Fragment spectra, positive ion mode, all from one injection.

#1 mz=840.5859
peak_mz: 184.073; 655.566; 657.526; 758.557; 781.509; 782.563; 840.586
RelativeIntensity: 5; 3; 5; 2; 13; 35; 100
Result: Probably PC O-40:7, C48H84NO7P, as [M+Na]+. (p = 0.79). Observed at 399 s.

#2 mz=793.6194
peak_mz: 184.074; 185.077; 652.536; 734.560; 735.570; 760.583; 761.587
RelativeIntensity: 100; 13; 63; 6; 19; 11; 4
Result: C46H86N2O6P+; most likely C46H85N2O6P as [M+H]+. No structure assigned. (p = 0.80). Observed at 402 s.
Assigned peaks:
  m/z 735.570 C44H80O6P+ (loss of C2H6N2)
  m/z 184.074 C5H15NO4P+

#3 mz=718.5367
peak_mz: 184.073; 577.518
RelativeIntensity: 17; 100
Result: Ion formula probably C39H77NO8P+. (p = 0.81). Observed at 405 s.
Assigned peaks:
  m/z 577.518 C37H69O4+
  m/z 184.073 C5H15NO4P+

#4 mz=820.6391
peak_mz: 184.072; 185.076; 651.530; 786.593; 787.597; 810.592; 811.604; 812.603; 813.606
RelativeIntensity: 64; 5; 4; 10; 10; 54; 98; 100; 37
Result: Ion formula probably C45H91NO9P+. Observed at 411 s.

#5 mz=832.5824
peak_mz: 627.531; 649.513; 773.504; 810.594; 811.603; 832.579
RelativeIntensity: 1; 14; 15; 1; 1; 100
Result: Composition C46H84NNaO8P+; not identified further. This ion alone may not settle the call. Observed at 411 s.

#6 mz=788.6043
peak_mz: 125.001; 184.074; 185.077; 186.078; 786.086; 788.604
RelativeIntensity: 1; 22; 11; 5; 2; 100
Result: Composition C44H85NO8P+; not identified further. Class: Glycerophospholipids. What was isolated is the M+2 isotope of that ion. (p = 0.97). Observed at 416 s.

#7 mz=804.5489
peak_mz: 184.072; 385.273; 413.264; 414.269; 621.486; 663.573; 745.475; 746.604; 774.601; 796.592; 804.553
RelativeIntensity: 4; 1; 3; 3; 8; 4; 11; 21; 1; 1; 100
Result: Ion formula probably C44H80NNaO8P+. Class: Glycerophospholipids. (p = 0.71). Observed at 424 s.
Assigned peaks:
  m/z 804.553 C44H80NNaO8P+ precursor
  m/z 745.475 C41H71NaO8P+ (loss of C3H9N)
  m/z 184.072 C9H12O4+•

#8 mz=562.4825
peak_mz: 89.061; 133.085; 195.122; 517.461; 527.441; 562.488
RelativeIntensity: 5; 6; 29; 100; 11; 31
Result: Ion formula probably C35H64NO4+. (p = 0.76). Observed at 425 s.
Assigned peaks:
  m/z 562.488 C35H64NO4+ precursor
  m/z 517.461 C34H61O3+ (loss of CH3NO)
Chance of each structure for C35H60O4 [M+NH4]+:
  CC(C)CCCC1(C)C(CCC(C)C)CC2(CCC(C)C)C(=O)C1(C(=O)C(C)C)C(=O)C(CCC(C)C)=C2O, p=0.17
  not listed, p=0.83

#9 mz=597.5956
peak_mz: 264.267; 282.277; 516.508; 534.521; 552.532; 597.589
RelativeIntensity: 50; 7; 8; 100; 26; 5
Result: Likely inorganic or metal-containing ion. (p = 0.80). Observed at 425 s.

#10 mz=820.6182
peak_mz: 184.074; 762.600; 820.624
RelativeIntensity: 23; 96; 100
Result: Ion formula probably C48H87NO7P+. A better scan would help confirm this. Observed at 432 s.

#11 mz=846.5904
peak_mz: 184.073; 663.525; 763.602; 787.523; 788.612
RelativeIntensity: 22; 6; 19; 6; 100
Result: Ion formula probably C47H86NNaO8P+. A better scan would help confirm this. Observed at 434 s.

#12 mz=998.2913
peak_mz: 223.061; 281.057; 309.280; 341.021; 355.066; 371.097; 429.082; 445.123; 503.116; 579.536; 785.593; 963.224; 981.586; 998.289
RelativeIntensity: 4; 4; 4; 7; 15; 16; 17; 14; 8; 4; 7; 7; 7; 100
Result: Likely siloxane background ion. A better scan would help confirm this. (p = 0.93). Observed at 435 s.

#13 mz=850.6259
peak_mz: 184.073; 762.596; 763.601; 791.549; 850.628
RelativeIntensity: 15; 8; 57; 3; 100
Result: Ion formula probably C49H89NO8P+. Observed at 437 s.
Assigned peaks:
  m/z 850.628 C49H89NO8P+ precursor
  m/z 763.601 C46H84O6P+ (loss of C3H5NO2)
  m/z 184.073 C5H15NO4P+

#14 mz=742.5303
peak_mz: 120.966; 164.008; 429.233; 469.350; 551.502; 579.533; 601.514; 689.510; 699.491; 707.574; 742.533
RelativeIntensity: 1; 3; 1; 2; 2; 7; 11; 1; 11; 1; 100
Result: Tentatively the lipid PE 34:0 (C39H78NO8P, [M+Na]+). (p = 0.65). Observed at 439 s.
Assigned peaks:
  m/z 742.533 C39H78NNaO8P+ precursor
  m/z 699.491 C37H73NaO8P+ (loss of C2H5N)
  m/z 601.514 C37H70NaO4+
  m/z 164.008 C2H8NNaO4P+

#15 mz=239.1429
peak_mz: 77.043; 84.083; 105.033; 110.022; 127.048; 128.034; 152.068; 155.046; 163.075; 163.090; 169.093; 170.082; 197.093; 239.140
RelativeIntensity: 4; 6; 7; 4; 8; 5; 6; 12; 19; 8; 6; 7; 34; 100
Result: Unknown. Observed at 453 s.

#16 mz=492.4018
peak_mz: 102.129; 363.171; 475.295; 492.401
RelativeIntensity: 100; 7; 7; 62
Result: Formula candidates: C30H54NO4+ (score 0.52, explains 46%). The first would be C30H53NO4 as [M+H]+. Low-mass fragments fit 102.129 C6H16N+. Observed at 454 s.

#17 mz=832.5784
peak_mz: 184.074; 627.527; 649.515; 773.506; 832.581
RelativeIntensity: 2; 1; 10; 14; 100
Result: C46H84NNaO8P+; most likely C46H84NO8P as [M+Na]+. No structure assigned. Class: Glycerophospholipids. (p = 0.80). Observed at 455 s.
Assigned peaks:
  m/z 832.581 C46H84NNaO8P+ precursor
  m/z 773.506 C43H75NaO8P+ (loss of C3H9N)

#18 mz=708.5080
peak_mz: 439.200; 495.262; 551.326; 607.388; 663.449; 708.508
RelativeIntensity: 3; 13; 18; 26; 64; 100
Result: Formula candidates: C46H66N3O3+ (score 0.09, explains 84%). Observed at 459 s.

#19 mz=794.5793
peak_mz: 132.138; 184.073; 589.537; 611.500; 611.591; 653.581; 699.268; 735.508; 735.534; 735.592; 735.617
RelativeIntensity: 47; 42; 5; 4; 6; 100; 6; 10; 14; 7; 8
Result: Mass differences fit C3H9N to 735.508. Low-mass fragments fit 132.138 C7H18NO+. Observed at 460 s.

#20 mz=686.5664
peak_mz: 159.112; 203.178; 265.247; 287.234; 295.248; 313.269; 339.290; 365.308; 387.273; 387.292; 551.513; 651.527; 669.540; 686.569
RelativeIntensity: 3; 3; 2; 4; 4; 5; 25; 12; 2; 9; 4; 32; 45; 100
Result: Ion formula probably C43H76NO5+. A better scan would help confirm this. Observed at 461 s.

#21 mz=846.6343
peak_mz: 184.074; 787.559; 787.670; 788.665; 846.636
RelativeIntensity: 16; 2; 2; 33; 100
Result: Ion formula probably C48H90NNaO7P+. This ion alone may not settle the call. Observed at 463 s.

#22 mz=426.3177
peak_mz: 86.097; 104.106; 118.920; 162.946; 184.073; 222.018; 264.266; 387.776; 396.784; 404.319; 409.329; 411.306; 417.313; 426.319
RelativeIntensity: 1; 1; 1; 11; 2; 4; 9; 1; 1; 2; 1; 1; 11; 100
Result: Mass differences fit C6H10O5 to 264.266. Low-mass fragments fit 104.106 C5H14NO+, 86.097 C5H12N+. Observed at 463 s.

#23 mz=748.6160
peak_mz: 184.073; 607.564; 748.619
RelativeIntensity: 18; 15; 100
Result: C42H87NO7P+; most likely C42H86NO7P as [M+H]+. No structure assigned. Class: Glycerophospholipids. (p = 0.89). Observed at 464 s.
Assigned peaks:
  m/z 748.619 C42H87NO7P+ precursor
  m/z 607.564 C39H75O4+
  m/z 184.073 C5H15NO4P+

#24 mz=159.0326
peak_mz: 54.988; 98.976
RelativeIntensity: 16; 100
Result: Likely inorganic or metal-containing ion. (p = 0.80). Observed at 476 s.

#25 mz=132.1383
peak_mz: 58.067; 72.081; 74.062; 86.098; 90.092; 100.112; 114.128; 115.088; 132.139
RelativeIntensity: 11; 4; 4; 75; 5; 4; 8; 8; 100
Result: Ion formula probably C7H18NO+. This spectrum alone may not be enough to confirm it. Observed at 479 s.

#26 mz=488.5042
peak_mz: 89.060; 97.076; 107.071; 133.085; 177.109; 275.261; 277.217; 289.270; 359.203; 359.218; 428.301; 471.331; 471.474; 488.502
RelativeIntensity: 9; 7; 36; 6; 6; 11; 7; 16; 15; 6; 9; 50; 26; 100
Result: Ion formula probably C30H66NO3+. Observed at 484 s.

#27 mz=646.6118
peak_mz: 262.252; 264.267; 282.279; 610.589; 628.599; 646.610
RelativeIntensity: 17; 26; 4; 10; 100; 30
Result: Composition C42H80NO3+; not identified further. Observed at 484 s.

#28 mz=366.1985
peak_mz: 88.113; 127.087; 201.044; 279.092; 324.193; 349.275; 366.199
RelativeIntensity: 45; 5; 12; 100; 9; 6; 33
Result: Low-mass fragments fit 127.087 C6H11N2O+, 88.113 C5H14N+. Observed at 487 s.

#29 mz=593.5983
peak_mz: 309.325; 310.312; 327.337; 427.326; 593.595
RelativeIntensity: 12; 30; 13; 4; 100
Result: Likely CCCCCCCCCCCCCCCCCC(=O)NCCNC(=O)CCCCCCCCCCCCCCCCC or a close isomer (C38H76N2O2, [M+H]+). (p = 0.74). Observed at 492 s.
Assigned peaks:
  m/z 593.595 C38H77N2O2+ precursor
  m/z 327.337 C20H43N2O+
  m/z 310.312 C20H40NO+
  m/z 309.325 C20H41N2+
Chance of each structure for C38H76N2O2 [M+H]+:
  CCCCCCCCCCCCCCCCCC(=O)NCCNC(=O)CCCCCCCCCCCCCCCCC, p=0.74
  not listed, p=0.26

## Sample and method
Organism or sample type: Rattus norvegicus
Study design: Plasma metabolomics of rats selected for high or low response to training (HRT, LRT) or high or low intrinsic running capacity (HCR, LCR). Aged rats were trained or left untrained, and young, mature and old animals were compared.
Method: RP LC-QTOF
Strain: high capacity runner (HCR)
Time: 4 week of age
Material: plasma
Treatment: untrained control
Sex: Male
Title: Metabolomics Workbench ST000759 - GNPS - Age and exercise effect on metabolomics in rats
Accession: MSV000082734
